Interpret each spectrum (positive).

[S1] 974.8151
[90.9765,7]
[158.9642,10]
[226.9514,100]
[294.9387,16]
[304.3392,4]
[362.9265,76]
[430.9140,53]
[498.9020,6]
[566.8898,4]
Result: Likely salt cluster ion: C14H10O24F6Na13+. Retention 465 s.

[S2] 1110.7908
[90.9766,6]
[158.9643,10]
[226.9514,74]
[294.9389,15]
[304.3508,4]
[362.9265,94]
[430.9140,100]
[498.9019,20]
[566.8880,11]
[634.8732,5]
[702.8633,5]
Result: Likely salt cluster ion: C16H12O28F6Na15+. Retention 465 s.

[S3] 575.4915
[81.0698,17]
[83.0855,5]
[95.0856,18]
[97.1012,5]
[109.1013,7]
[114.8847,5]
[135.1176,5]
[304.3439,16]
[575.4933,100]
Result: Tentatively N-[2-(hexadecanoylamino)ethyl]hexadecanamide, CCCCCCCCCCCCCCCC(=O)NCCNC(=O)CCCCCCCCCCCCCCC or a related isomer (C34H68N2O2, [M+K]+). Another ion of the same compound would help confirm this. Retention 466 s.

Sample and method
Organism or sample type: Komagataella phaffii
MS platform: Q Exactive HF
Material: yeast cells lipid extract
Method: 2D HILIC-RP LC-MS/MS, positive mode, Q Exactive HF, data-dependent
Title: Komagataella phaffii lipids 2D RP HILIC
